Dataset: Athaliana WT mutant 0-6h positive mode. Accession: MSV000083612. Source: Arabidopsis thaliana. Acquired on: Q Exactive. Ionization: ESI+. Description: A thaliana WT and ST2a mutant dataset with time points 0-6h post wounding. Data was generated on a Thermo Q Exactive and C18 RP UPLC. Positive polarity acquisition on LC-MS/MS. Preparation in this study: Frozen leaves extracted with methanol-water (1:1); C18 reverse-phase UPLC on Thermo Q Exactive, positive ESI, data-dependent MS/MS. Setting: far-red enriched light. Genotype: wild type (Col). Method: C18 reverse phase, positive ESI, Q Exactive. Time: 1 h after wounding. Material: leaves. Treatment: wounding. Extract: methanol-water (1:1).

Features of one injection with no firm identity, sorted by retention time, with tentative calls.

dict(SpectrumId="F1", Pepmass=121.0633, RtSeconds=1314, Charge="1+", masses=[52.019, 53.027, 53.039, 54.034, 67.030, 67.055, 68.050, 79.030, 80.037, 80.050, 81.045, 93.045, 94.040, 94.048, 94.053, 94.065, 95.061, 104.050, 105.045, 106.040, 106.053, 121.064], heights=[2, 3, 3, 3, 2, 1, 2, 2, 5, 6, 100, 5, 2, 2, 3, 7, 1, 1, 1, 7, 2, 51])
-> Fragments with one fitting formula: 106.040 C5H4N3+, 81.045 C4H5N2+, 80.050 C5H6N+. No formula scored well. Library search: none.

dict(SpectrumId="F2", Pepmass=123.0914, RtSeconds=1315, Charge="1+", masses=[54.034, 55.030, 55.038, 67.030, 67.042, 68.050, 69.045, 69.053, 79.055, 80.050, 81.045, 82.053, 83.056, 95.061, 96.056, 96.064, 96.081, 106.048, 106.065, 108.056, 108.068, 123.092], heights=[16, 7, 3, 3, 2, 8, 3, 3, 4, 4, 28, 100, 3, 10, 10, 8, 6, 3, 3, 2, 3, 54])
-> Likely formula C7H10N2 ([M+H]+, ion C7H11N2+).
Possible structures for C7H10N2 [M+H]+ (probability): N-prop-2-enyl-1H-pyrrol-2-amine, C=CCNc1ccc[nH]1: 25% | N-prop-2-enyl-1H-pyrrol-3-amine, C=CCNc1cc[nH]c1: 11% | N-prop-2-enylpyrrol-1-amine, C=CCNn1cccc1: 4% | something else: 60%
Assigned peaks: 54.034 C3H4N+ (C4H7N lost) | 55.030 C2H3N2+ (C5H8 lost) | 68.050 C4H6N+ (C3H5N lost) | 79.055 C6H7+ (CH4N2 lost) | 80.050 C5H6N+ (C2H5N lost) | 81.045 C4H5N2+ (C3H6 lost) | 95.061 C5H7N2+ (C2H4 lost) | 96.081 C6H10N+ (HCN lost) | 123.092 C7H11N2+ (precursor)

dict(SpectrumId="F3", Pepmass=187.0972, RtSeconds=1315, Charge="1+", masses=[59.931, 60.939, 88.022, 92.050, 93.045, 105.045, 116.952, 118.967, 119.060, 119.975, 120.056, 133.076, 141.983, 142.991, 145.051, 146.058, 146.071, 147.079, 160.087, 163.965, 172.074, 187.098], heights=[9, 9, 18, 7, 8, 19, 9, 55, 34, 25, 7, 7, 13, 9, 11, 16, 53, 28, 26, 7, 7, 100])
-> Ion formula C10H11N4+; adduct and structure open.
Assigned peaks: 92.050 C6H6N+ (C4H5N3 lost) | 93.045 C5H5N2+ (C5H6N2 lost) | 105.045 C6H5N2+ (C4H6N2 lost) | 119.060 C7H7N2+ (C3H4N2 lost) | 120.056 C6H6N3+ (C4H5N lost) | 133.076 C8H9N2+ (C2H2N2 lost) | 145.051 C7H5N4+ (C3H6 lost) | 146.058 C7H6N4+• | 146.071 C8H8N3+ (C2H3N lost) | 147.079 C8H9N3+• | 160.087 C9H10N3+ (HCN lost) | 172.074 C9H8N4+• | 187.098 C10H11N4+ (precursor)

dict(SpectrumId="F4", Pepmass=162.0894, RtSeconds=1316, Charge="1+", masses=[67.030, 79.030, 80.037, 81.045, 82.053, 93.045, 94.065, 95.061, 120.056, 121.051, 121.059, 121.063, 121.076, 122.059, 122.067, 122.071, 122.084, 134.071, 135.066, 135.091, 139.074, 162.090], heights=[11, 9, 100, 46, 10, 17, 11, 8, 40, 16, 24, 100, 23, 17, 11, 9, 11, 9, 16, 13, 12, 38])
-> Fragments with one fitting formula: 134.071 C7H8N3+, 122.071 C6H8N3+, 121.076 C7H9N2+, 120.056 C6H6N3+, 95.061 C5H7N2+, 94.065 C6H8N+, 93.045 C5H5N2+. No formula scored well. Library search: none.

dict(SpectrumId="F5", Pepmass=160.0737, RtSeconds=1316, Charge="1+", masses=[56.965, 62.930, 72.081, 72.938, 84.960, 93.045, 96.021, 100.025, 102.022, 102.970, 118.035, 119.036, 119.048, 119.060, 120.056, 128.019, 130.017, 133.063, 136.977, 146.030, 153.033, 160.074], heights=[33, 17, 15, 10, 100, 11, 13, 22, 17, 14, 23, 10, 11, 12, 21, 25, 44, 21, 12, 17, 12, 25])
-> Losses from the precursor: HCN to 133.063. Fragments with one fitting formula: 120.056 C6H6N3+, 119.060 C7H7N2+, 93.045 C5H5N2+, 72.081 C4H10N+. No formula scored well. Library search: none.

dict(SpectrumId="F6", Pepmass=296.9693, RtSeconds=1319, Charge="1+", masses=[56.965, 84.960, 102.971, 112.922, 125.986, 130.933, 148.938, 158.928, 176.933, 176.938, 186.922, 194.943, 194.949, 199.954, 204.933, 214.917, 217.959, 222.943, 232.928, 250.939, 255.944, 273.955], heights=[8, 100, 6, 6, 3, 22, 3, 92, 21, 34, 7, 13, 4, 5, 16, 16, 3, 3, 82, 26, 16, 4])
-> Likely inorganic or metal-containing ion.

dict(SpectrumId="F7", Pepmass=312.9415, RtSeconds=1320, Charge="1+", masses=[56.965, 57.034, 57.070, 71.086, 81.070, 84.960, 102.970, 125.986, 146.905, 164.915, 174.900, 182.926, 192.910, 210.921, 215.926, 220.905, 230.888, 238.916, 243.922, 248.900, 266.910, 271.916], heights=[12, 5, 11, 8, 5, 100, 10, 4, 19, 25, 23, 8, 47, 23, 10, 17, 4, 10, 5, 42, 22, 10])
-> Likely inorganic or metal-containing ion.

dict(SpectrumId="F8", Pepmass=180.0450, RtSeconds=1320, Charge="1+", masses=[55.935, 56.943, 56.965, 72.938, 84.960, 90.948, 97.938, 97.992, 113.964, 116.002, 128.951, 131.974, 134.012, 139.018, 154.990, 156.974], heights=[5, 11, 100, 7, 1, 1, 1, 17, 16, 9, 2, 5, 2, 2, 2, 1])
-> Likely calcium adduct ion: CaC6H10N3O+.
